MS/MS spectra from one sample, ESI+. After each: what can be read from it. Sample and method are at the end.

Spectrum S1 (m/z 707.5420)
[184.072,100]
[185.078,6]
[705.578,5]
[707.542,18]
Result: Probably PC 30:0, C38H76NO8P, as [M+H]+. The selected precursor is its M+1 isotope peak. Confidence 0.70. RT 12.0 min.

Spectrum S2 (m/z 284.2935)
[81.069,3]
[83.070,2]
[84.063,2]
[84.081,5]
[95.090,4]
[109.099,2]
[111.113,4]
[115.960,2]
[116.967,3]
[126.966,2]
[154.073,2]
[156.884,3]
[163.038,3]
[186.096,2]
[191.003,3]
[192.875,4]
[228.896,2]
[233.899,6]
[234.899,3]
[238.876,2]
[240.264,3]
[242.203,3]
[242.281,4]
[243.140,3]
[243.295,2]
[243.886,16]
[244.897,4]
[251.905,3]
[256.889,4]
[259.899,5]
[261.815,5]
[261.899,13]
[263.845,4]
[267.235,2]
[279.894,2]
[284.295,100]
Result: Tentative composition C18H38NO+. RT 12.0 min.

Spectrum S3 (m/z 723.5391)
[95.085,8] C7H11+
[101.070,100] C4H9N2O+
[121.099,6]
[146.981,33] C2H5NaO4P+
[161.139,6]
[184.041,6]
[184.072,34]
[191.013,7]
[262.217,8] C17H28NO+
[332.167,6]
[332.298,8]
[361.272,38]
[364.264,13] C25H34NO+
[373.245,6]
[401.836,6]
[415.118,6]
[460.359,7]
[510.087,6]
[540.431,7]
[540.477,31] C36H62NO2+
[541.479,15]
[583.499,9]
[611.138,7]
[620.484,7]
[664.459,32] C36H68NNaO6P+ (loss of C3H9N)
[667.201,11]
[668.206,7]
[668.478,7]
[669.430,7]
[683.229,41]
[684.234,10]
[685.227,13]
[720.551,7]
[721.560,13]
[721.642,8]
[723.536,29] precursor
Result: A weak lead: SM 34:2;O2, C39H77N2O6P, [M+Na]+. Confidence 0.58. RT 12.1 min.

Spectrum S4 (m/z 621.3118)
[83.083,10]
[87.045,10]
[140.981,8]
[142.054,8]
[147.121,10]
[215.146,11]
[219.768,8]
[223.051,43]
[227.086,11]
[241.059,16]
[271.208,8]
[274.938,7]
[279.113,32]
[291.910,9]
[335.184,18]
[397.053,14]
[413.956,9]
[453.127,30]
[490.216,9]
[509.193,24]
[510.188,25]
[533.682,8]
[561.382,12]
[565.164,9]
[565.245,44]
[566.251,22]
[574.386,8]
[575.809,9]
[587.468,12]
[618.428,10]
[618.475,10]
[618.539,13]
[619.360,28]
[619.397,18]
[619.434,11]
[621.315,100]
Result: Mass differences fit C4H8 to 565.245. RT 12.1 min.

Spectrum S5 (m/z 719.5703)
[124.999,4]
[184.072,100] C5H15NO4P+
[185.073,5]
[252.266,3]
[264.268,17] C18H34N+
[265.275,4]
[518.490,5] C34H64NO2+
[536.500,10] C34H66NO3+
[537.508,6]
[698.556,18]
[699.557,6]
[719.570,71] precursor
Result: Ion C39H80N2O7P+, likely [M+H]+ of C39H79N2O7P; structure open. This scan alone may not settle the call. Confidence 0.85. RT 12.7 min.

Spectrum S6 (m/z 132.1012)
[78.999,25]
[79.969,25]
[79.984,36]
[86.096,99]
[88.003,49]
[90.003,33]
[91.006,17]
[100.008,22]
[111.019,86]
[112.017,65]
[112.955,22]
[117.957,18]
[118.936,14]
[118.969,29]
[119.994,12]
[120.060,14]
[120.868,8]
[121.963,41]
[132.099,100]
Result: Mass differences fit CH2O2 to 86.096. RT 12.8 min.

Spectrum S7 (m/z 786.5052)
[120.965,7]
[124.999,3]
[164.007,16] C2H8NNaO4P+
[184.072,100]
[185.078,7]
[195.003,14]
[623.505,8]
[645.486,19]
[646.491,11]
[647.486,3]
[649.508,4]
[743.462,9] C41H69NaO8P+ (loss of C2H5N)
[744.471,4]
[782.560,5]
[783.186,14]
[783.562,10]
[784.181,5]
[784.584,36]
[786.506,56] precursor
Result: Tentative composition C43H74NNaO8P+. Likely class: Glycerophospholipids. Confidence 0.81. RT 13.1 min.

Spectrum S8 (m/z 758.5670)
[104.110,3]
[184.073,100] C5H15NO4P+
[185.074,5]
[195.002,7]
[623.506,6]
[755.534,4]
[756.552,4]
[758.569,37] precursor
Result: A weak lead: PC 34:2, C42H80NO8P, [M+H]+. Confidence 0.52. RT 13.1 min.

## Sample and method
Organism or sample type: Mus musculus
Acquired on: maXis
Health: autism spectrum disorder model
Title: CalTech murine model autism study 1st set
